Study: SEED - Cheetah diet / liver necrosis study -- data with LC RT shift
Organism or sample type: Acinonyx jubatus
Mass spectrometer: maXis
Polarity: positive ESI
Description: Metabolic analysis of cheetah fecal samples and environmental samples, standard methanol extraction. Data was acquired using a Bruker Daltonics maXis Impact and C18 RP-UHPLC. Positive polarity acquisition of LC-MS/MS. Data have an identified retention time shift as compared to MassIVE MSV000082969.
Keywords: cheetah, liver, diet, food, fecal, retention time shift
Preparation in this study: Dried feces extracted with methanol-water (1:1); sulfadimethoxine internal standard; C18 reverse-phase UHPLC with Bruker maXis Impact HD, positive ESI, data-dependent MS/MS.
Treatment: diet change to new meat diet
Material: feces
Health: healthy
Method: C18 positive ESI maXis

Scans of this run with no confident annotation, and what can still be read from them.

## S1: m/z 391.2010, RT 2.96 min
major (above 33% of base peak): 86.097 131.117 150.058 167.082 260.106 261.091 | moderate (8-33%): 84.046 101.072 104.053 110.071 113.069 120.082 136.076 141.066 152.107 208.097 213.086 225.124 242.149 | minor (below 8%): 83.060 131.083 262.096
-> [M+H]+ of C16H30N4O5S; a weak lead is Leu-Gln-Met, CSCCC(NC(=O)C(CCC(N)=O)NC(=O)C(N)CC(C)C)C(=O)O or something close to it. Estimated probability 0.52.
Peak formulas, by exact mass: 83.060 C4H7N2+; 86.097 C5H12N+; 104.053 C4H10NS+; 110.071 C5H8N3+; 131.117 C6H15N2O+; 136.076 C8H10NO+; 141.066 C6H9N2O2+; 150.058 C5H12NO2S+; 152.107 C9H14NO+; 167.082 C8H11N2O2+; 208.097 C11H14NO3+; 213.086 C9H13N2O4+; 225.124 C11H17N2O3+; 261.091 C10H17N2O4S+
Ranked candidates for C16H30N4O5S [M+H]+: Leu-Gln-Met, CSCCC(NC(=O)C(CCC(N)=O)NC(=O)C(N)CC(C)C)C(=O)O: 0.18; Ile-Gln-Met, CCC(C)C(N)C(=O)NC(CCC(N)=O)C(=O)NC(CCSC)C(=O)O: 0.05; not listed: 0.77

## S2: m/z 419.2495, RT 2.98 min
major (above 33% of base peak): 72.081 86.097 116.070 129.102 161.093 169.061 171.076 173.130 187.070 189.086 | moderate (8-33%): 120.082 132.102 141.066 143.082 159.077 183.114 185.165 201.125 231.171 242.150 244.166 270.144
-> [M+H]+ of C18H34N4O7; a weak lead is CC(C)CC(NC(=O)C(NC(=O)C(NC(=O)C(N)CO)C(C)O)C(C)C)C(=O)O or something close to it. Estimated probability 0.51.
Peak formulas, by exact mass: 72.081 C4H10N+; 86.097 C5H12N+; 116.070 C5H10NO2+; 129.102 C6H13N2O+; 132.102 C6H14NO2+; 141.066 C6H9N2O2+; 143.082 C6H11N2O2+; 159.077 C6H11N2O3+; 161.093 C6H13N2O3+; 169.061 C7H9N2O3+; 171.076 C7H11N2O3+; 183.114 C9H15N2O2+; 185.165 C10H21N2O+; 231.171 C11H23N2O3+; 242.150 C11H20N3O3+; 244.166 C11H22N3O3+; 270.144 C12H20N3O4+
Ranked candidates for C18H34N4O7 [M+H]+: CC(C)CC(NC(=O)C(NC(=O)C(NC(=O)C(N)CO)C(C)O)C(C)C)C(=O)O: 0.22; CCC(C)C(NC(=O)C(NC(=O)C(NC(=O)C(N)CO)C(C)O)C(C)C)C(=O)O (in silico): 0.04; not listed: 0.74

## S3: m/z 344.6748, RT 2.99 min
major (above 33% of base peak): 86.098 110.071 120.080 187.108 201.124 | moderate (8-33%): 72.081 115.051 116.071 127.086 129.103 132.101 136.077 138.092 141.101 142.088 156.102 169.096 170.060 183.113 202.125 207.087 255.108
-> Fragments with one fitting formula: 129.103 C6H13N2O+, 116.071 C5H10NO2+, 110.071 C5H8N3+, 72.081 C4H10N+. Formula: undetermined. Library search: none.

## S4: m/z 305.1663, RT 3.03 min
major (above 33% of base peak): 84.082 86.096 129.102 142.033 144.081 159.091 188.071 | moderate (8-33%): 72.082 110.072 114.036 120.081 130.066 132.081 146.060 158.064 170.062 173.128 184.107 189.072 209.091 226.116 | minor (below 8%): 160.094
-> Fragments with one fitting formula: 144.081 C10H10N+, 132.081 C9H10N+, 129.102 C6H13N2O+, 120.081 C8H10N+, 86.096 C5H12N+. Formula: undetermined. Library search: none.

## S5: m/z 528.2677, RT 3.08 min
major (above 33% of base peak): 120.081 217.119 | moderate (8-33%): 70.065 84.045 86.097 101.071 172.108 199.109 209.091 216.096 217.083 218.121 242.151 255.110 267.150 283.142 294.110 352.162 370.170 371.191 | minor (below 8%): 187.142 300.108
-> Fragments with one fitting formula: 172.108 C7H14N3O2+, 120.081 C8H10N+, 101.071 C4H9N2O+, 70.065 C4H8N+. Formula: undetermined. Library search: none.

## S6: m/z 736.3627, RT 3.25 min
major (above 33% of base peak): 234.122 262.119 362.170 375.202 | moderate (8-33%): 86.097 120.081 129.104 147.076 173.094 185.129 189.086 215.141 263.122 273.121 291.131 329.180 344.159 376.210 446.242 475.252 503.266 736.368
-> Fragments with one fitting formula: 147.076 C5H11N2O3+, 120.081 C8H10N+. Formula: undetermined. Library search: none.

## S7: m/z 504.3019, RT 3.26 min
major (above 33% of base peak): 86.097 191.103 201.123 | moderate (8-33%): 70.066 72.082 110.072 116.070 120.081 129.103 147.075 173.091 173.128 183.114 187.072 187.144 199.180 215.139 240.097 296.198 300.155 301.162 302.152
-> Likely formula C22H41N5O8 ([M+H]+, ion C22H42N5O8+). This scan alone may not settle the call. Estimated probability 0.72.
Peak formulas, by exact mass: 70.066 C4H8N+; 72.082 C4H10N+; 86.097 C5H12N+; 110.072 C5H8N3+; 116.070 C5H10NO2+; 120.081 C8H10N+; 129.103 C6H13N2O+; 173.128 C8H17N2O2+; 183.114 C9H15N2O2+; 187.072 C7H11N2O4+; 187.144 C9H19N2O2+; 191.103 C7H15N2O4+; 201.123 C9H17N2O3+; 215.139 C10H19N2O3+; 296.198 C15H26N3O3+; 300.155 C13H22N3O5+; 301.162 C10H25N2O8+

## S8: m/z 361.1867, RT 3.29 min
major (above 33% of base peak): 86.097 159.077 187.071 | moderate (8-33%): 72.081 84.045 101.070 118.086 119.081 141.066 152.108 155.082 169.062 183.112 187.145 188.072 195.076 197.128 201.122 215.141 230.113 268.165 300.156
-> Fragments with one fitting formula: 159.077 C6H11N2O3+, 155.082 C7H11N2O2+, 152.108 C9H14NO+, 119.081 C4H11N2O2+, 118.086 C5H12NO2+, 84.045 C4H6NO+, 72.081 C4H10N+. Formula: undetermined. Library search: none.

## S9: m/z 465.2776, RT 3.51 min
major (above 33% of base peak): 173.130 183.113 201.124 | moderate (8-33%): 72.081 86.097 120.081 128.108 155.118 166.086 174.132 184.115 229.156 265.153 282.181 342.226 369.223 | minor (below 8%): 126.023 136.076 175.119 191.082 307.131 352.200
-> Fragments with one fitting formula: 136.076 C8H10NO+, 120.081 C8H10N+, 86.097 C5H12N+, 72.081 C4H10N+. Formula: undetermined. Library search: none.

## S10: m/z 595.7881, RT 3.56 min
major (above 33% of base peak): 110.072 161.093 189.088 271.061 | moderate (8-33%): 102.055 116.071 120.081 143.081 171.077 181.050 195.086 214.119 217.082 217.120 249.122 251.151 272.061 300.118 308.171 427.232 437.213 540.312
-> Fragments with one fitting formula: 143.081 C6H11N2O2+, 120.081 C8H10N+, 116.071 C5H10NO2+, 110.072 C5H8N3+, 102.055 C4H8NO2+. Formula: undetermined. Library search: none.

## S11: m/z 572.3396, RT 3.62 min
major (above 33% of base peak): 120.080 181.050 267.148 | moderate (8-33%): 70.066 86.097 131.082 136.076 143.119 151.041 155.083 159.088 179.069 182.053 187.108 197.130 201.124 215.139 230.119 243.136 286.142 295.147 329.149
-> Likely formula C25H45N7O8 ([M+H]+, ion C25H46N7O8+). Likely class: Carboxylic acids and derivatives. This scan alone may not settle the call. Estimated probability 0.92.
Peak formulas, by exact mass: 70.066 C4H8N+; 86.097 C5H12N+; 131.082 C5H11N2O2+; 136.076 C8H10NO+; 143.119 C7H15N2O+; 155.083 C7H11N2O2+; 159.088 C5H11N4O2+; 179.069 C8H9N3O2+•; 181.050 C9H9O4+; 187.108 C8H15N2O3+; 201.124 C9H17N2O3+; 215.139 C10H19N2O3+; 243.136 C12H15N6+; 267.148 C15H17N5+•; 286.142 C13H16N7O+

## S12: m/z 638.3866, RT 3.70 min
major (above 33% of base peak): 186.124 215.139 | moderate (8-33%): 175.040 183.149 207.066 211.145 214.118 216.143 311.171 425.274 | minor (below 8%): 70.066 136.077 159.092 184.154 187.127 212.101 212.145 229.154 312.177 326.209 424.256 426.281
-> Best ion formula, uncertain: C30H52N7O8+. Estimated probability 0.64.
Peak formulas, by exact mass: 70.066 C4H8N+; 175.040 C10H7O3+; 183.149 C10H19N2O+; 186.124 C8H16N3O2+; 207.066 C11H11O4+; 214.118 C9H16N3O3+; 215.139 C10H19N2O3+; 311.171 C13H27O8+; 424.256 C20H34N5O5+

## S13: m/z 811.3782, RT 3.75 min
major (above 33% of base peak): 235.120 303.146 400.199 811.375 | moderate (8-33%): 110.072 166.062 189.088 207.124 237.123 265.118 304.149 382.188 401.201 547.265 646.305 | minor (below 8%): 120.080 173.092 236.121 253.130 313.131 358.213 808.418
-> [M+H]+ of C42H50N8O9; a weak lead is CC(O)C(N)C(=O)NC(Cc1ccc(O)cc1)C(=O)NC(Cc1ccccc1)C(=O)N1CCCC1C(=O)NC(Cc1cnc[nH]1)C(=O)NC(Cc1ccccc1)C(=O)O or something close to it. Likely class: Polypeptides. Estimated probability 0.52.
Peak formulas, by exact mass: 110.072 C5H8N3+; 120.080 C8H10N+; 166.062 C7H8N3O2+; 173.092 C7H13N2O3+; 235.120 C11H15N4O2+; 237.123 C12H17N2O3+; 253.130 C11H17N4O3+; 265.118 C13H17N2O4+; 303.146 C15H19N4O3+; 313.131 C16H17N4O3+; 358.213 C20H28N3O3+; 382.188 C20H24N5O3+; 400.199 C20H26N5O4+; 811.375 C42H51N8O9+ (precursor)
Ranked candidates for C42H50N8O9 [M+H]+: CC(O)C(N)C(=O)NC(Cc1ccc(O)cc1)C(=O)NC(Cc1ccccc1)C(=O)N1CCCC1C(=O)NC(Cc1cnc[nH]1)C(=O)NC(Cc1ccccc1)C(=O)O: 0.52; not listed: 0.48

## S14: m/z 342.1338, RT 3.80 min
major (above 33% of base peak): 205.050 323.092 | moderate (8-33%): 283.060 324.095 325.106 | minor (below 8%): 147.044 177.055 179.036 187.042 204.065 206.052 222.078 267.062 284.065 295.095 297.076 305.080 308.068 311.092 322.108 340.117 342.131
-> Best ion formula, uncertain: C19H20NO5+. Some main peaks are unassigned, so the spectrum may be mixed.

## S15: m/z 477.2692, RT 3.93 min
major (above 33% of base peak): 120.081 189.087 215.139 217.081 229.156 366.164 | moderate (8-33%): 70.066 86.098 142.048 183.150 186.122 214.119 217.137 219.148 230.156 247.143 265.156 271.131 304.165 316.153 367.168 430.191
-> Fragments with one fitting formula: 120.081 C8H10N+. Formula: undetermined. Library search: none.

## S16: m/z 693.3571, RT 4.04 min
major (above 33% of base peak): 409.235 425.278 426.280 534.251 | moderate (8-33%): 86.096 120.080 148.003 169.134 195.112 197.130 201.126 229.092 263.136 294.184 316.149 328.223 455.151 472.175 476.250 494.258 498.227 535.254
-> Formula: undetermined. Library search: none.

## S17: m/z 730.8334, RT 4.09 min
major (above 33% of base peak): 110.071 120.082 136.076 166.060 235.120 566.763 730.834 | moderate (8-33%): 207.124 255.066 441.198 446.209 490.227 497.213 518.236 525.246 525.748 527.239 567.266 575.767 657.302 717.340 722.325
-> Fragments with one fitting formula: 136.076 C8H10NO+, 110.071 C5H8N3+. Formula: undetermined. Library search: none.

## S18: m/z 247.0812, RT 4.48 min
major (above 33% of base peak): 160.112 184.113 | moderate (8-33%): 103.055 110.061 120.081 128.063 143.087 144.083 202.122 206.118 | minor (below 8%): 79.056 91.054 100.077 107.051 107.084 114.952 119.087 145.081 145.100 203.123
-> Fragments with one fitting formula: 120.081 C8H10N+. Formula: undetermined. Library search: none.
